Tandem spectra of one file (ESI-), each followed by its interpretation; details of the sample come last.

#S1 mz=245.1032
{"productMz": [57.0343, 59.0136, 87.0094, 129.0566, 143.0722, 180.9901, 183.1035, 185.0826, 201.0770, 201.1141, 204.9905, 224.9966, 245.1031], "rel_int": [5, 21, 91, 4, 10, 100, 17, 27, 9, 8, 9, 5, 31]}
Composition C11H17O6-; not identified further. The spectrum may be mixed. It comes off at 359 s. CE 30.
Annotated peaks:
57.0343 = C3H5O-
59.0136 = C2H3O2-
87.0094 = C3H3O3-
129.0566 = C6H9O3-
143.0722 = C7H11O3-
183.1035 = C10H15O3-
185.0826 = C9H13O4-
201.0770 = C9H13O5-
201.1141 = C10H17O4-
245.1031 = precursor

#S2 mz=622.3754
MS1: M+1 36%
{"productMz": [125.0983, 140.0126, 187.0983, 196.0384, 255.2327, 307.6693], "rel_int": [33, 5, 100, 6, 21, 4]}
Tentatively the lipid PE 25:1;O2 (C30H58NO10P, [M-H]-). It comes off at 368 s. CE 30.
Annotated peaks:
125.0983 = C8H13O-
140.0126 = C2H7NO4P-
187.0983 = C9H15O4-
196.0384 = C5H11NO5P-
255.2327 = C16H31O2-

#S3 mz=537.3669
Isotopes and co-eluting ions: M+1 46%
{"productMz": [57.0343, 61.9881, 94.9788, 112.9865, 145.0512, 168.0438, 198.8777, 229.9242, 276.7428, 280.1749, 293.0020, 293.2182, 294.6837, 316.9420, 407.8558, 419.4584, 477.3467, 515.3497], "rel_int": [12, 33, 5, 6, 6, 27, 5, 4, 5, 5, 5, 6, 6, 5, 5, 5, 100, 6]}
Tentative formulas, best first: C26H54N2O7P- (51% of fragment height). Mass differences fit C2H4O2 to 477.3467. Small ions: 57.0343 C3H5O-. It comes off at 377 s. CE 30.

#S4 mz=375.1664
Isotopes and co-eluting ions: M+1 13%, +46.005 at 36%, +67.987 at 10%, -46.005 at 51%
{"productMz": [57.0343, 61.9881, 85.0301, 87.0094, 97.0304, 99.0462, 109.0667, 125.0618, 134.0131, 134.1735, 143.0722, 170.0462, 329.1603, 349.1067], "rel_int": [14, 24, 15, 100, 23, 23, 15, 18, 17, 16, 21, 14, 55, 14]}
Mass differences fit CH2O2 to 329.1603. Small ions: 143.0722 C7H11O3-, 87.0094 C3H3O3-, 85.0301 C4H5O2-, 57.0343 C3H5O-. It comes off at 388 s. CE 30.

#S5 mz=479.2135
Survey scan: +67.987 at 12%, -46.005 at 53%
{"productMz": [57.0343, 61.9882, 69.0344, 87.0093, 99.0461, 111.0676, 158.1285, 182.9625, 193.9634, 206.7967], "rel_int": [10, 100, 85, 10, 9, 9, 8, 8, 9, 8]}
Small ions: 111.0676 C4H7N4-, 87.0093 C3H3O3-, 69.0344 C4H5O-, 57.0343 C3H5O-. It comes off at 389 s. CE 30.

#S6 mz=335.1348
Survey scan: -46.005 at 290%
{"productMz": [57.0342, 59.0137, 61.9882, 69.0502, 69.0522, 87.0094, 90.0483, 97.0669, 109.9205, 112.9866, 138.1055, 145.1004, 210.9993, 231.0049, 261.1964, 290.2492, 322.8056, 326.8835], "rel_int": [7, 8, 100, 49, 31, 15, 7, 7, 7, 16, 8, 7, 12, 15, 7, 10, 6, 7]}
Best ion formula, uncertain: C14H23O9-. This ion alone may not settle the call. Much of the strong signal is not assigned to this ion. It comes off at 393 s. CE 30.

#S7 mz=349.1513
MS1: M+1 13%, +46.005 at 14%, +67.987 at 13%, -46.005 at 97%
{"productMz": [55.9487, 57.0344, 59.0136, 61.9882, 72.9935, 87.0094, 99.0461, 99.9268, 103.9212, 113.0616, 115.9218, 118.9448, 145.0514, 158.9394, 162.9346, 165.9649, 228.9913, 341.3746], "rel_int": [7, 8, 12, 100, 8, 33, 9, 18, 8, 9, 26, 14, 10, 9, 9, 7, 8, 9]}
Tentative formulas, best first: C16H21N4O5- (43% of fragment height). Small ions: 113.0616 C6H9O2-, 87.0094 C3H3O3-, 72.9935 C2HO3-, 59.0136 C2H3O2-, 57.0344 C3H5O-. It comes off at 398 s. CE 30.

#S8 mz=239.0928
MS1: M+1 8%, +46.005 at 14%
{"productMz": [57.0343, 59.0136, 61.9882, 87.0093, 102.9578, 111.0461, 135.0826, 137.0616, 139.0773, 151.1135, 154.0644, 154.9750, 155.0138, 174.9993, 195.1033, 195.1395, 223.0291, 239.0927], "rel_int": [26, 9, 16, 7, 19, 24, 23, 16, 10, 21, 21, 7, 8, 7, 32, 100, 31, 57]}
Best ion formula, uncertain: C12H15O5-. This ion alone may not settle the call. It comes off at 402 s. CE 30.

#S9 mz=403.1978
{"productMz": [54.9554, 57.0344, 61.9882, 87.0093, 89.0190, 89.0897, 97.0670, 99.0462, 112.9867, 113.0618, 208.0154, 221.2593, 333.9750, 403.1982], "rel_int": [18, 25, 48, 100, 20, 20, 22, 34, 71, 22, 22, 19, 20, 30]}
Small ions: 87.0093 C3H3O3-, 57.0344 C3H5O-. The spectrum may be mixed. It comes off at 404 s. CE 30.

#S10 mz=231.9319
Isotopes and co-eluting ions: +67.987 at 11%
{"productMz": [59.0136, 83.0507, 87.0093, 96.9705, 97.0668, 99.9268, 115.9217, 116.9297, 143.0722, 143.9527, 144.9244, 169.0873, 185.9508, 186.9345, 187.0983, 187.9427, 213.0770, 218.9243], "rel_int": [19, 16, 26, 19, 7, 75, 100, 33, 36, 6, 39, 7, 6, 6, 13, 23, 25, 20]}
Likely inorganic or metal-containing ion. It comes off at 437 s. CE 30.

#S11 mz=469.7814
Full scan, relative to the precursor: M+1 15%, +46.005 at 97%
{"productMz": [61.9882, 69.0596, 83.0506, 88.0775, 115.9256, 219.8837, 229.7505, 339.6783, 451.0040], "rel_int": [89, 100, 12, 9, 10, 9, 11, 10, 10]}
Small ions: 88.0775 C4H10NO-, 83.0506 C5H7O-. It comes off at 437 s. CE 30.

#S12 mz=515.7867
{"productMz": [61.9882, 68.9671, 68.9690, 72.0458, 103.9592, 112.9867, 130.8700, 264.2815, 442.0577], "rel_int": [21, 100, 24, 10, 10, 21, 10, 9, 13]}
Likely inorganic or metal-containing ion. It comes off at 439 s. CE 30.

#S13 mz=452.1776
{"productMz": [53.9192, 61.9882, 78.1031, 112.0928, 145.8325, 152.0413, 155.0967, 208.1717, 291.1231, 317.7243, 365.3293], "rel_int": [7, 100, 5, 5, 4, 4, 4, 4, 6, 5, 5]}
Tentative formulas, best first: C18H30NO12- (45% of fragment height). Assuming C18H30NO12-: fragments: 291.1231 C16H19O5-, 208.1717 C13H22NO-. It comes off at 444 s. CE 30.

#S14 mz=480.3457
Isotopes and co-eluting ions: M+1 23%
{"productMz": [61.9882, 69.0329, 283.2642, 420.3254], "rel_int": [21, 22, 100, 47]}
Best ion formula, uncertain: C24H51NO6P-. It comes off at 450 s. CE 30.
Annotated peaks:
283.2642 = C18H35O2-
420.3254 = C22H47NO4P-

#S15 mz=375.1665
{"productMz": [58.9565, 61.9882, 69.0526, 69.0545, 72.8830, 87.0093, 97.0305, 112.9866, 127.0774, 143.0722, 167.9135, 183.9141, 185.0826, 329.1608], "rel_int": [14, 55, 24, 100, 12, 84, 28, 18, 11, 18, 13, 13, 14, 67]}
Mass differences fit CH2O2 to 329.1608. Small ions: 143.0722 C7H11O3-, 87.0093 C3H3O3-. The spectrum may be mixed. It comes off at 470 s. CE 30.

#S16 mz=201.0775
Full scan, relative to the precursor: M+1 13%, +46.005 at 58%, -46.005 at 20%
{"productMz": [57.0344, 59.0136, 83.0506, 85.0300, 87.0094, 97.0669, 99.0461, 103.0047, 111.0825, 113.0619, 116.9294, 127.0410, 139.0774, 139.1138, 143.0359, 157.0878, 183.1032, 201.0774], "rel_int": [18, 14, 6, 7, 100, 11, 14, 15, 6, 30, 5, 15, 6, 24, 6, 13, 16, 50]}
Best ion formula, uncertain: C9H13O5-. It comes off at 476 s. CE 30.
Annotated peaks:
57.0344 = C3H5O-
59.0136 = C2H3O2-
83.0506 = C5H7O-
85.0300 = C4H5O2-
87.0094 = C3H3O3-
97.0669 = C6H9O-
99.0461 = C5H7O2-
103.0047 = C3H3O4-
111.0825 = C7H11O-
113.0619 = C6H9O2-
127.0410 = C6H7O3-
139.0774 = C8H11O2-
143.0359 = C6H7O4-
157.0878 = C8H13O3-
201.0774 = precursor

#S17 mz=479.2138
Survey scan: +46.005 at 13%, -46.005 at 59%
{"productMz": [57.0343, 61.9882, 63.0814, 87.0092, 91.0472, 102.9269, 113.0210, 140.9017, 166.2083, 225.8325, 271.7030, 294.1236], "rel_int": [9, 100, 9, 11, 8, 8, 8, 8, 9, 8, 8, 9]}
Small ions: 87.0092 C3H3O3-, 57.0343 C3H5O-. It comes off at 477 s. CE 30.

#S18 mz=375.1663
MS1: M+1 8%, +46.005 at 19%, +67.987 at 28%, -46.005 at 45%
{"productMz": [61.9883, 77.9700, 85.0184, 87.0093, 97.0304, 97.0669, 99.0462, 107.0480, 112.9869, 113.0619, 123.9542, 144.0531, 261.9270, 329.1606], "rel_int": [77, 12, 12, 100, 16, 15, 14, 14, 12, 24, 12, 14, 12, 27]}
Mass differences fit CH2O2 to 329.1606. Small ions: 87.0093 C3H3O3-. It comes off at 503 s. CE 30.

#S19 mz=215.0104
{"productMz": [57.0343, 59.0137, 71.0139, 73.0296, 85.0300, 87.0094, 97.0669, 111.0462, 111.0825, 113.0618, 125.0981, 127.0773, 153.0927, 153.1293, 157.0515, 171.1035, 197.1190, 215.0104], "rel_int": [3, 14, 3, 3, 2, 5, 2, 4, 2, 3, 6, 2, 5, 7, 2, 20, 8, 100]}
Small ions: 87.0094 C3H3O3-, 85.0300 C4H5O2-, 73.0296 C3H5O2-, 71.0139 C3H3O2-, 59.0137 C2H3O2-, 57.0343 C3H5O-. The spectrum may be mixed. It comes off at 507 s. CE 30.

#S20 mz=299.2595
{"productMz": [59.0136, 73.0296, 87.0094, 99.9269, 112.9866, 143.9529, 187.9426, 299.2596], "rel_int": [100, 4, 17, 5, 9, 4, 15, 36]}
Tentative formulas, best first: C18H35O3- (33% of fragment height). Assuming C18H35O3-: peaks explained: 87.0094 C3H3O3-, 73.0296 C3H5O2-, 59.0136 C2H3O2-. The spectrum may be mixed. It comes off at 542 s. CE 30.

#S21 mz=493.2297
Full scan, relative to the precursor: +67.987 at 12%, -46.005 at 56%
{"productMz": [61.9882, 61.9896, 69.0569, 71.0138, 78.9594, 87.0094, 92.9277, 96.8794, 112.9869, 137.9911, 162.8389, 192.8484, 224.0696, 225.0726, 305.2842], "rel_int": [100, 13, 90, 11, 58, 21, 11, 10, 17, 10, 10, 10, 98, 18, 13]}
Small ions: 87.0094 C3H3O3-, 71.0138 C3H3O2-. It comes off at 546 s. CE 30.

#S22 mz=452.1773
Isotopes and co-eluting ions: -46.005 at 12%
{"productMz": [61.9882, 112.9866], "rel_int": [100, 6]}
Tentative formulas, best first: C18H30NO12- (43% of fragment height). It comes off at 557 s. CE 30.

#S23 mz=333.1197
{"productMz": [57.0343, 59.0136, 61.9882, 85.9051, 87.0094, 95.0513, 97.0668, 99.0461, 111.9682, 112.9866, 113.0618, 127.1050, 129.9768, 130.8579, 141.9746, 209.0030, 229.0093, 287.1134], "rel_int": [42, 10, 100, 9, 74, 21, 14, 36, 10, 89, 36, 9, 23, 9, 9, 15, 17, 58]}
Best ion formula, uncertain: C14H21O9-. This ion alone may not settle the call. The spectrum may be mixed. It comes off at 562 s. CE 30.
Annotated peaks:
57.0343 = C3H5O-
59.0136 = C2H3O2-
87.0094 = C3H3O3-
95.0513 = C6H7O-
97.0668 = C6H9O-
99.0461 = C5H7O2-
113.0618 = C6H9O2-
287.1134 = C13H19O7-

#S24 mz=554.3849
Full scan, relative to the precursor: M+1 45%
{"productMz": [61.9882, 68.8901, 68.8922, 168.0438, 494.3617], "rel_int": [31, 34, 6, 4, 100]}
Best ion formula, uncertain: C34H52NO5-. It comes off at 580 s. CE 30.

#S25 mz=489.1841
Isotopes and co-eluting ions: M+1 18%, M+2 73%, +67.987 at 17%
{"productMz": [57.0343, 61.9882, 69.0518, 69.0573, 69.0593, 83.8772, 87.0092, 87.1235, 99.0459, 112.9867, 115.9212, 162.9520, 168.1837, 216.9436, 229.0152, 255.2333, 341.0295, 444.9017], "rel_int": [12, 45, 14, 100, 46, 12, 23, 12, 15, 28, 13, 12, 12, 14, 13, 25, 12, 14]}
Small ions: 99.0459 C5H7O2-, 87.0092 C3H3O3-, 57.0343 C3H5O-. It comes off at 607 s. CE 30.

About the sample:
Species: Homo sapiens
MS platform: Thermo Q Exactive Orbitrap
Material: pancreatic cancer cells
Strain: MiaPaCa-2
Extract: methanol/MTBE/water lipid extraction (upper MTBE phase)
Sample metadata: chromatography: Reversed phase; Cadenza CD-C18 HPLC column (3.0 μm) 2.0 mm i.d. x 150 mm length (Imtakt, CD025)
Study: The effects of cystine limitation stress adaptation (CLSA) to lipidomics changes in pancreatic cancer cells
